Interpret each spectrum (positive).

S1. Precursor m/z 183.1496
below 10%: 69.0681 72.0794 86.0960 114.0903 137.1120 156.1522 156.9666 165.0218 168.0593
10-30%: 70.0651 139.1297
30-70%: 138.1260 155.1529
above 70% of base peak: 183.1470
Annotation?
Likely formula C10H18N2O ([M+H]+, ion C10H19N2O+). Class: Carboxylic acids and derivatives. (p = 0.71). Observed at 1.2 min.
Peak formulas, by exact mass: m/z 69.0681 C5H9+ loss of C5H10N2O | m/z 70.0651 C4H8N+ loss of C6H11NO | m/z 72.0794 C4H10N+ loss of C6H9NO | m/z 86.0960 C5H12N+ loss of C5H7NO | m/z 114.0903 C6H12NO+ loss of C4H7N | m/z 138.1260 C9H16N+ loss of CH3NO | m/z 155.1529 C9H19N2+ loss of CO | m/z 183.1470 precursor

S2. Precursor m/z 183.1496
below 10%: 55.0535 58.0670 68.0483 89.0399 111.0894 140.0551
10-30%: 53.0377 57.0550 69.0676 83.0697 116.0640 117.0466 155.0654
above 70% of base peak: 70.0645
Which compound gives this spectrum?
Likely formula C10H18N2O ([M+H]+, ion C10H19N2O+). A better scan would help confirm this. (p = 0.83). Observed at 1.2 min.
Peak formulas, by exact mass: m/z 53.0377 C4H5+ loss of C6H14N2O | m/z 55.0535 C4H7+ loss of C6H12N2O | m/z 68.0483 C4H6N+ loss of C6H13NO | m/z 70.0645 C4H8N+ loss of C6H11NO | m/z 89.0399 C7H5+ loss of C3H14N2O

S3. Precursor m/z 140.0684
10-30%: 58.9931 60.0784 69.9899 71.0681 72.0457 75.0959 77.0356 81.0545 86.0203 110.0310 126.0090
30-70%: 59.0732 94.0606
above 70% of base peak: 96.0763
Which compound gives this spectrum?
Ion formula probably C5H11NNaO2+. A better scan would help confirm this. Observed at 1.2 min.

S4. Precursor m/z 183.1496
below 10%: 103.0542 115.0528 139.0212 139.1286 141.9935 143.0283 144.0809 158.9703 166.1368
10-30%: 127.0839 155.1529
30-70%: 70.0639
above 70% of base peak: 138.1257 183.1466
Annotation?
Likely formula C10H18N2O ([M+H]+, ion C10H19N2O+). Class: Carboxylic acids and derivatives. A better scan would help confirm this. (p = 0.82). Observed at 1.2 min.
Peak formulas, by exact mass: m/z 70.0639 C4H8N+ loss of C6H11NO | m/z 138.1257 C9H16N+ loss of CH3NO | m/z 155.1529 C9H19N2+ loss of CO | m/z 183.1466 precursor

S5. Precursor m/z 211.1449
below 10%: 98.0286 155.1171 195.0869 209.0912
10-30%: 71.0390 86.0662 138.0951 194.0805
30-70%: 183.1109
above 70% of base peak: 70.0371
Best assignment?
Ion formula probably C11H19N2O2+. Observed at 1.2 min.

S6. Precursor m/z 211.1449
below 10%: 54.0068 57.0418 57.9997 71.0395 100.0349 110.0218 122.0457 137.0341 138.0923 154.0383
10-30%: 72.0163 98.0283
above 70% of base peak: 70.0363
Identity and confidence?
Ion formula probably C11H19N2O2+. A better scan would help confirm this. Much of the strong signal is not assigned to this ion. Observed at 1.2 min.

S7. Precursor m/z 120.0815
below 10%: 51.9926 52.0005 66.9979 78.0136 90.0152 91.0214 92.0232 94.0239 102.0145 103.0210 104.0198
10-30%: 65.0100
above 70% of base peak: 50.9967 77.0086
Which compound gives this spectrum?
Ion formula probably C8H10N+. A better scan would help confirm this. Much of the strong signal is not assigned to this ion. Observed at 1.2 min.

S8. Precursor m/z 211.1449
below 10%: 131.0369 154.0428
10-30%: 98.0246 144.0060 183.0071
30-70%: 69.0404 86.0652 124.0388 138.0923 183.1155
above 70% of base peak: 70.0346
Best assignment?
Ion formula probably C11H19N2O2+. A better scan would help confirm this. Observed at 1.2 min.

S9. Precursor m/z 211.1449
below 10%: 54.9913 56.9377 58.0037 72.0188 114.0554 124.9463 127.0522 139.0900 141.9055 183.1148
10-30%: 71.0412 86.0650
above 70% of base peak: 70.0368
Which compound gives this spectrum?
Ion formula probably C11H19N2O2+. Much of the strong signal is not assigned to this ion. Observed at 1.2 min.

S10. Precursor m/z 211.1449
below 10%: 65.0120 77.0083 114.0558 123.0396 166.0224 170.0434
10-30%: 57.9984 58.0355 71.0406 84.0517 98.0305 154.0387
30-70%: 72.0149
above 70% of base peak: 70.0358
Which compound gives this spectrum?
Ion formula probably C11H19N2O2+. A better scan would help confirm this. Much of the strong signal is not assigned to this ion. Observed at 1.2 min.

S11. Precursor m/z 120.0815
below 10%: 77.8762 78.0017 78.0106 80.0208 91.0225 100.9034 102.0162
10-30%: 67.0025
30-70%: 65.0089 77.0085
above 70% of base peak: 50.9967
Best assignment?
Ion formula probably C8H10N+. A better scan would help confirm this. Much of the strong signal is not assigned to this ion. Observed at 1.2 min.

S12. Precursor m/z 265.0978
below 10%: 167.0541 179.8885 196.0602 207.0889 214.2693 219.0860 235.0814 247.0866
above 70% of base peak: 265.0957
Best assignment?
Ion formula C16H13N2O2+; adduct and structure open. A better scan would help confirm this. Observed at 1.3 min.

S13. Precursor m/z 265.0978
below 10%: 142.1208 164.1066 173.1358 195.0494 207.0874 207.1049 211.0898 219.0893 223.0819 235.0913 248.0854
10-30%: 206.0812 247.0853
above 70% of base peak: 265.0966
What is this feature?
Tentatively Perlolyrine, OCc1ccc(-c2nccc3c2[nH]c2ccccc23)o1 (C16H12N2O2, [M+H]+). A better scan would help confirm this. (p = 0.69). Observed at 1.3 min.
Peak formulas, by exact mass: m/z 219.0893 C15H11N2+ loss of CH2O2 | m/z 247.0853 C16H11N2O+ loss of H2O | m/z 265.0966 precursor
Candidates for C16H12N2O2 [M+H]+, with the chance of each: Perlolyrine, OCc1ccc(-c2nccc3c2[nH]c2ccccc23)o1, p=0.69 | none of these, p=0.31

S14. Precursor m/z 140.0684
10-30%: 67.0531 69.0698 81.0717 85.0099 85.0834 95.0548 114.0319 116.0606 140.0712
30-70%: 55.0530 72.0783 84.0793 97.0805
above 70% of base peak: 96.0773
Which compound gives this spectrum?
Ion formula probably C5H11NNaO2+. A better scan would help confirm this. Observed at 1.3 min.

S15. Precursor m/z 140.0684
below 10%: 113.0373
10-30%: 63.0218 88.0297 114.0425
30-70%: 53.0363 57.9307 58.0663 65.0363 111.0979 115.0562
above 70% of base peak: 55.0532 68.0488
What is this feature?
Ion formula probably C5H11NNaO2+. A better scan would help confirm this. (p = 0.84). Observed at 1.3 min.
Peak formulas, by exact mass: m/z 55.0532 C4H7+ loss of CH4NNaO2 | m/z 58.0663 C3H8N+ loss of C2H3NaO2 | m/z 68.0488 C4H6N+ loss of CH5NaO2
Candidates for C5H11NO2 [M+Na]+, with the chance of each: VALINE, CC(C)C(N)C(=O)O, p=0.12 | none of these, p=0.88

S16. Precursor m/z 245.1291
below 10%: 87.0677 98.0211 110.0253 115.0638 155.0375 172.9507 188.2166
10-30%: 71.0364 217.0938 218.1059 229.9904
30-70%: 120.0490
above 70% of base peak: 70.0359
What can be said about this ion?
Ion formula probably C14H17N2O2+. A better scan would help confirm this. Observed at 1.3 min.

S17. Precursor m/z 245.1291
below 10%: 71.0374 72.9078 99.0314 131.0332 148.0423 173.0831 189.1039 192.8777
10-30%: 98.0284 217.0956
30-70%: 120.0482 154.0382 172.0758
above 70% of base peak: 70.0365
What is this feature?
Ion formula probably C14H17N2O2+. A better scan would help confirm this. Much of the strong signal is not assigned to this ion. Observed at 1.3 min.

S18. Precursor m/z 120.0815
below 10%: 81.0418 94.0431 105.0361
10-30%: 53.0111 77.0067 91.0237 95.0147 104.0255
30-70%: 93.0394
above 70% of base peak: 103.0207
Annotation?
Ion formula probably C8H10N+. Observed at 1.3 min.

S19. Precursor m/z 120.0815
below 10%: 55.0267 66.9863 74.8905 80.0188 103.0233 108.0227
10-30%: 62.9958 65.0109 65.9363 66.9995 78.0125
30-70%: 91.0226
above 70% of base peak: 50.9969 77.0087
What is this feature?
Ion formula probably C8H10N+. A better scan would help confirm this. Much of the strong signal is not assigned to this ion. Observed at 1.3 min.

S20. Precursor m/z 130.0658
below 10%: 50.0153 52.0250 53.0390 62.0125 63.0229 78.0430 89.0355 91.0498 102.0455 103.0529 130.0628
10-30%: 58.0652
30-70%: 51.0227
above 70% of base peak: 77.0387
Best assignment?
Ion formula C9H8N+; adduct and structure open. A better scan would help confirm this. (p = 0.93). Observed at 1.3 min.
Peak formulas, by exact mass: m/z 51.0227 C4H3+ loss of C5H5N | m/z 77.0387 C6H5+ loss of C3H3N

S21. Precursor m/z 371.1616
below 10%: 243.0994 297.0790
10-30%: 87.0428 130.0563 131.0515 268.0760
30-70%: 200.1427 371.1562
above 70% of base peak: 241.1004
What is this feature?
Fragments with one fitting formula: 87.0428 C4H7O2+. Formula candidates: C17H27N2O5S+ (score 0.16, explains 100%). Observed at 1.3 min.

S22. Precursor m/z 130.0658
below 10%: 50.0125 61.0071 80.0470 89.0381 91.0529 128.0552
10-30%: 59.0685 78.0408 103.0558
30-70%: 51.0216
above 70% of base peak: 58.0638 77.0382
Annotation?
Ion formula probably C9H8N+. A better scan would help confirm this. Observed at 1.3 min.

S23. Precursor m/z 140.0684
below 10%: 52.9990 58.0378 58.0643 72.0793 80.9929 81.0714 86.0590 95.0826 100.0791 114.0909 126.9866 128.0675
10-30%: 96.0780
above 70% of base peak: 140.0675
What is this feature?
Likely formula C5H11NO2 ([M+Na]+, ion C5H11NNaO2+). A better scan would help confirm this. (p = 0.78). Observed at 1.4 min.
Peak formulas, by exact mass: m/z 52.9990 CH2NaO+ loss of C4H9NO | m/z 58.0643 C3H8N+ loss of C2H3NaO2 | m/z 72.0793 C4H10N+ loss of CHNaO2 | m/z 80.9929 C2H2NaO2+ loss of C3H9N | m/z 86.0590 C4H8NO+ loss of CH3NaO | m/z 96.0780 C4H11NNa+ loss of CO2 | m/z 140.0675 precursor

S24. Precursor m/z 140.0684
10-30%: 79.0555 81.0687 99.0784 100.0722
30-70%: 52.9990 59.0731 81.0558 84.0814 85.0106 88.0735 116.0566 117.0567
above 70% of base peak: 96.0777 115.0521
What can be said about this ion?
Ion formula probably C5H11NNaO2+. A better scan would help confirm this. Observed at 1.4 min.

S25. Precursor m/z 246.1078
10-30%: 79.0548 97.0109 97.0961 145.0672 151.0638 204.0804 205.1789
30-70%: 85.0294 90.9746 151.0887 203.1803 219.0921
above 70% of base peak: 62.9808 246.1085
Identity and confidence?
Fragments with one fitting formula: 85.0294 C4H5O2+, 79.0548 C6H7+. Observed at 1.4 min.

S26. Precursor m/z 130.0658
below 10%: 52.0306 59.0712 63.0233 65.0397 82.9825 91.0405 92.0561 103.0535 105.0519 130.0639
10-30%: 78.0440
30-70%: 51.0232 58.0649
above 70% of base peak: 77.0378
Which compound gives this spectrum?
Ion formula probably C9H8N+. A better scan would help confirm this. (p = 0.86). Observed at 1.4 min.
Peak formulas, by exact mass: m/z 51.0232 C4H3+ loss of C5H5N | m/z 63.0233 C5H3+ loss of C4H5N | m/z 65.0397 C5H5+ loss of C4H3N | m/z 77.0378 C6H5+ loss of C3H3N | m/z 103.0535 C8H7+ loss of HCN | m/z 130.0639 precursor

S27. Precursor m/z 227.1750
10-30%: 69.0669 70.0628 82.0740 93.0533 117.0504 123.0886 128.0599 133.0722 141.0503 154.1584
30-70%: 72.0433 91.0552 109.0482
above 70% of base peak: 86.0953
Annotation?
Ion formula probably C12H23N2O2+. (p = 0.84). Observed at 1.4 min.
Peak formulas, by exact mass: m/z 72.0433 C3H6NO+ loss of C9H17NO | m/z 86.0953 C5H12N+ loss of C7H11NO2 | m/z 91.0552 C7H7+ loss of C5H16N2O2 | m/z 154.1584 C10H20N+ loss of C2H3NO2

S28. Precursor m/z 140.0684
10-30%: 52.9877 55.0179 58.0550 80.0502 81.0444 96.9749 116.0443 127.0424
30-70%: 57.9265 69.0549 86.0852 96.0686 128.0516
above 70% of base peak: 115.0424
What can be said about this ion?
Ion formula probably C5H11NNaO2+. A better scan would help confirm this. Much of the strong signal is not assigned to this ion. Observed at 1.5 min.

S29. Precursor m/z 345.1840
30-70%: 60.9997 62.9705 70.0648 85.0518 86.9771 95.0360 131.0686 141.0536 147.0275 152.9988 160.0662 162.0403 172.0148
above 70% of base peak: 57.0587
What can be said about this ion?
Fragments with one fitting formula: 70.0648 C4H8N+. Commonly read as 70.0648 (proline immonium), though other structures fit. Observed at 1.5 min.

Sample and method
Organism or sample type: Antarctic bacteria
Mass spectrometer: Agilent QTOF
Medium: ISP2
Treatment: untreated control
Study: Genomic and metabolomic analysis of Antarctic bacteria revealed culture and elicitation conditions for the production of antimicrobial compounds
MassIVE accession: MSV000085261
